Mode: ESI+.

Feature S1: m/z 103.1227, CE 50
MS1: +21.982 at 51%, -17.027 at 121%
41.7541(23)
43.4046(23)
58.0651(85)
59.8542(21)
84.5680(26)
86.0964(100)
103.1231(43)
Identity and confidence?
C5H15N2+; most likely C5H14N2 as [M+H]+. No structure assigned. Likely class: Organonitrogen compounds. Retention time: 649 s.
Structure candidates for C5H14N2 [M+H]+, most likely first: Dimethylaminopropylamine, CN(C)CCCN 33%; N'-ethylpropane-1,3-diamine, CCNCCCN 4%; other 63%
Fragment ions: 58.0651 C3H8N+ loss of C2H7N; 86.0964 C5H12N+ loss of NH3; 103.1231 C5H15N2+ (precursor)

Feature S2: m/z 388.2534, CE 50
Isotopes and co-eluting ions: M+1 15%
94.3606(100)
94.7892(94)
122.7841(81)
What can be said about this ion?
Best ion formula, uncertain: C16H38NO9+. This scan alone may not settle the call. Much of the strong signal is not assigned to this ion. Retention time: 649 s.

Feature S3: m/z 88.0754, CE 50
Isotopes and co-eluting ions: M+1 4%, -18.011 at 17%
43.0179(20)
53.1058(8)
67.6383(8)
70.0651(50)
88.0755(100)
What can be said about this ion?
C4H10NO+; most likely C4H9NO as [M+H]+. No structure assigned. Retention time: 650 s.
Structure candidates for C4H9NO [M+H]+, most likely first: Dimethylacetamide, CC(=O)N(C)C 24%; 3-aminobutan-2-one, CC(=O)C(C)N 7%; pyrrolidin-3-ol, OC1CCNC1 4%; 2-(1-Aziridinyl)ethanol, OCCN1CC1 3%; other 62%
Fragment ions: 43.0179 C2H3O+ loss of C2H7N; 70.0651 C4H8N+ loss of H2O; 88.0755 C4H10NO+ (precursor)

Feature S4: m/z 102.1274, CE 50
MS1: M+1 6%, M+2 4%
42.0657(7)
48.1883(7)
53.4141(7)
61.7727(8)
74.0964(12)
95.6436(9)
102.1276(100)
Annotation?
The ion is C6H16N+. This scan alone may not settle the call. Retention time: 650 s.

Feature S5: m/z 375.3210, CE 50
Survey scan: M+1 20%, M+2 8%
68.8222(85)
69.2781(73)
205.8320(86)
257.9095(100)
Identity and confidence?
Best ion formula, uncertain: C20H43N2O4+. This scan alone may not settle the call. Much of the strong signal is not assigned to this ion. Retention time: 650 s.

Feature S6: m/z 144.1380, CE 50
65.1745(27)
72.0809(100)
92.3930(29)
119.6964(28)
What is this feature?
C8H18NO+; most likely C8H17NO as [M+H]+. No structure assigned. This scan alone may not settle the call. The spectrum may be mixed. Retention time: 650 s.
Fragment ions: 72.0809 C4H10N+ loss of C4H8O

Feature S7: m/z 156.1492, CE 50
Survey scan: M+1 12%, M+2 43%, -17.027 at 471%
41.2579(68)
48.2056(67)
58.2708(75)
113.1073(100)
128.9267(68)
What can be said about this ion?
The ion is C8H18N3+. This scan alone may not settle the call. Much of the strong signal is not assigned to this ion. Retention time: 650 s.

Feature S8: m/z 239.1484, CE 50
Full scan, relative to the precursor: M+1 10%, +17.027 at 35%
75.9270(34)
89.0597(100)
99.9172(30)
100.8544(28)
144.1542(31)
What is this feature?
Best ion formula, uncertain: C10H23O6+. Much of the strong signal is not assigned to this ion. Retention time: 651 s.

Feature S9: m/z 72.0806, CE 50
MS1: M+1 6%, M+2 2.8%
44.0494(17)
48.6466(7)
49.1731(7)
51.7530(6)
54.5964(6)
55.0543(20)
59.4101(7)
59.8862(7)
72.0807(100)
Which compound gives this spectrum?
C4H10N+; most likely C4H9N as [M+H]+. No structure assigned. Retention time: 651 s.

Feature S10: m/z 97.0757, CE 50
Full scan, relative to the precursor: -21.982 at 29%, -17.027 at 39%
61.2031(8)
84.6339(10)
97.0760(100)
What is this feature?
The ion is C5H9N2+. This scan alone may not settle the call. Retention time: 651 s.

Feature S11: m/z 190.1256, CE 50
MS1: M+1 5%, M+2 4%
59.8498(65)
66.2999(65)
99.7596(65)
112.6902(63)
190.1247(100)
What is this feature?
Best ion formula, uncertain: C9H20NOS+. This scan alone may not settle the call. Much of the strong signal is not assigned to this ion. Retention time: 651 s.

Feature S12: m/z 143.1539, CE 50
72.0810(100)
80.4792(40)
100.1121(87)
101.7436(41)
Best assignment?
The ion is C8H19N2+. Retention time: 651 s.
Fragment ions: 72.0810 C4H10N+ loss of C4H9N; 100.1121 C6H14N+ loss of C2H5N

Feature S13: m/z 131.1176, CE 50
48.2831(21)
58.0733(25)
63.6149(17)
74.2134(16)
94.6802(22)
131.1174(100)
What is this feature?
The ion is C6H15N2O+. This scan alone may not settle the call. The spectrum may be mixed. Retention time: 651 s.

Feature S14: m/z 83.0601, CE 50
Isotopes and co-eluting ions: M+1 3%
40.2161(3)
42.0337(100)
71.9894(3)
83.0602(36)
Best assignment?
The ion is C4H7N2+. This scan alone may not settle the call. Retention time: 652 s.
Fragment ions: 42.0337 C2H4N+ loss of C2H3N; 83.0602 C4H7N2+ (precursor)

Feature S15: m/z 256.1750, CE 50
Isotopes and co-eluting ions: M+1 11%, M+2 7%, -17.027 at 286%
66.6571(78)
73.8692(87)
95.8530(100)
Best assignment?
Best ion formula, uncertain: C10H26NO6+. Another ion of the same compound would help confirm this. Much of the strong signal is not assigned to this ion. Retention time: 652 s.

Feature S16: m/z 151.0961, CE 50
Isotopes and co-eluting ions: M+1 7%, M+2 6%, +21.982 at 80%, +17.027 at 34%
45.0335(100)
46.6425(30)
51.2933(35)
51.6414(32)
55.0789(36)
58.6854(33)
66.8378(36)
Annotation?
The ion is C6H15O4+. Much of the strong signal is not assigned to this ion. Retention time: 652 s.

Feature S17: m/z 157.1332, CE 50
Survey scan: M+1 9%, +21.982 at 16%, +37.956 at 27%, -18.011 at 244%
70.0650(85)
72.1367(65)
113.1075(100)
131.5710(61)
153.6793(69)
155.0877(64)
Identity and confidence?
C8H17N2O+; most likely C8H16N2O as [M+H]+. No structure assigned. Much of the strong signal is not assigned to this ion. Retention time: 652 s.

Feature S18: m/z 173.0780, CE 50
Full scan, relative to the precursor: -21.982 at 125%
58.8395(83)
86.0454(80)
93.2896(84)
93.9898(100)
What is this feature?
The ion is C6H14NaO4+. Another ion of the same compound would help confirm this. Much of the strong signal is not assigned to this ion. Retention time: 652 s.

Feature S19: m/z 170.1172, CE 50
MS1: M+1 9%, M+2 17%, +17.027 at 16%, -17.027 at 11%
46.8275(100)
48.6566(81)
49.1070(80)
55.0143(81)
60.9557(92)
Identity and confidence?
Best ion formula, uncertain: C9H16NO2+. This scan alone may not settle the call. Much of the strong signal is not assigned to this ion. Retention time: 652 s.

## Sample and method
MS platform: Thermo Orbitrap Exploris 240
Run details: run type: blank
Study: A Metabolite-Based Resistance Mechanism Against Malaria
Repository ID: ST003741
